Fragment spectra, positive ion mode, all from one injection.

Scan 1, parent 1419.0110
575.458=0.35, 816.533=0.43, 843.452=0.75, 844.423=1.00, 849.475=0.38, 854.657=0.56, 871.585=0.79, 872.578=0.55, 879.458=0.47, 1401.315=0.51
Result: Tentative composition C77H146NO17P2+. Much of the strong signal is not assigned to this ion. Elutes at 25.1 min.

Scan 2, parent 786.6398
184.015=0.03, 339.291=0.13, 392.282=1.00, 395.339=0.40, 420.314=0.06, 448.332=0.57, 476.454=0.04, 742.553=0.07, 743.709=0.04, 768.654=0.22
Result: Tentative composition C45H89NO7P+. A better scan would help confirm this. Elutes at 25.1 min.
Assigned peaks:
420.314 C25H42NO4+
392.282 C23H38NO4+
339.291 C21H39O3+

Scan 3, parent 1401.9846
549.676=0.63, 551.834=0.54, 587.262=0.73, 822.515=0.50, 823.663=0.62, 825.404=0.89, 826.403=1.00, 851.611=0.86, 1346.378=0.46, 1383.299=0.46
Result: Tentative composition C77H143O17P2+. This ion alone may not settle the call. Much of the strong signal is not assigned to this ion. Elutes at 25.1 min.

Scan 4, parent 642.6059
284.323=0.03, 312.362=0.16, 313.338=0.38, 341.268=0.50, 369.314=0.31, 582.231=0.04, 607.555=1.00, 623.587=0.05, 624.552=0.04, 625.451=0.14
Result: Ion formula C39H80NO5+; adduct and structure open. Elutes at 25.2 min.

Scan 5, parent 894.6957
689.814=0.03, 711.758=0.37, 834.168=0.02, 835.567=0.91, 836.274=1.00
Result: Tentative composition C50H98NNaO8P+. This ion alone may not settle the call. Much of the strong signal is not assigned to this ion. Elutes at 25.2 min.

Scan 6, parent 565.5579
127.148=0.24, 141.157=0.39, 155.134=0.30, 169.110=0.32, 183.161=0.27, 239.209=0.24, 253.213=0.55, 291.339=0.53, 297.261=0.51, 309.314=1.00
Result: Low-mass fragments fit 127.148 C9H19+. Elutes at 25.3 min.

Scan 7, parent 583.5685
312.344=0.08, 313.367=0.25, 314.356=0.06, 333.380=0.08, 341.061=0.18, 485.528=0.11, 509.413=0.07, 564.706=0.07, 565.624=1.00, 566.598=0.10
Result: Ion formula C37H75O4+; adduct and structure open. A better scan would help confirm this. Much of the strong signal is not assigned to this ion. Elutes at 25.3 min.

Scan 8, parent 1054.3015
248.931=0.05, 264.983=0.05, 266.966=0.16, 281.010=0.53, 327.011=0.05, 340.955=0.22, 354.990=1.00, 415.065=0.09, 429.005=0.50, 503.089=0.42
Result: Reads as siloxane background ion. A better scan would help confirm this. Elutes at 25.3 min.

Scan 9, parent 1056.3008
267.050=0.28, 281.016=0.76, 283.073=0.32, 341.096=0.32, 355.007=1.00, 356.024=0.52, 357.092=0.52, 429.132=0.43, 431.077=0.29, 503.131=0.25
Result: Reads as siloxane background ion. A better scan would help confirm this. Elutes at 25.3 min.

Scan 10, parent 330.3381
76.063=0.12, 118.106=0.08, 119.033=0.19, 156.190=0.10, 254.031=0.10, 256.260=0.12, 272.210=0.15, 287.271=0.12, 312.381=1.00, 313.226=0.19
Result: Ion formula C20H44NO2+; adduct and structure open. A better scan would help confirm this. Much of the strong signal is not assigned to this ion. Elutes at 25.3 min.

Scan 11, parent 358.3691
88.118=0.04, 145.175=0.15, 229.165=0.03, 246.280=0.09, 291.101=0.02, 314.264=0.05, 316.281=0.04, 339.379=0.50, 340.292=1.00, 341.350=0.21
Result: Tentative composition C22H48NO2+. Much of the strong signal is not assigned to this ion. Elutes at 25.4 min.

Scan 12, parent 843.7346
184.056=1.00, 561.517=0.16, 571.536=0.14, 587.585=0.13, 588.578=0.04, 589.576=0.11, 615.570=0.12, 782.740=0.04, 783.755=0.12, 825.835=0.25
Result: Tentative composition C49H100N2O6P+. A better scan would help confirm this. Elutes at 25.4 min.

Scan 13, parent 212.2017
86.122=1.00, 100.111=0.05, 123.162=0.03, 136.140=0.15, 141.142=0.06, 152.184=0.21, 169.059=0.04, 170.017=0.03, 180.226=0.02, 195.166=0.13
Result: Tentative composition C13H26NO+. Much of the strong signal is not assigned to this ion. Elutes at 25.4 min.

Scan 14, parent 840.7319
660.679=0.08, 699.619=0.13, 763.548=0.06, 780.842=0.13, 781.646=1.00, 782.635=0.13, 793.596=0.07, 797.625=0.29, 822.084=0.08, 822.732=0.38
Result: Tentative composition C50H98NO8+. Elutes at 25.4 min.

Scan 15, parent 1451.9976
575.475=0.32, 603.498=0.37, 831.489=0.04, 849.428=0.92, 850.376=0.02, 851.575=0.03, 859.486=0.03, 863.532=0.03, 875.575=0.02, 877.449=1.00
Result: Tentative composition C79H146NaO17P2+. A better scan would help confirm this. Much of the strong signal is not assigned to this ion. Elutes at 25.5 min.

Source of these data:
Organism or sample type: Homo sapiens
Acquired on: LTQ Orbitrap Velos
This injection: treatment: viral protein orf9c plasmid; strain: HEK293T; time: 48 h; material: cells
Dataset: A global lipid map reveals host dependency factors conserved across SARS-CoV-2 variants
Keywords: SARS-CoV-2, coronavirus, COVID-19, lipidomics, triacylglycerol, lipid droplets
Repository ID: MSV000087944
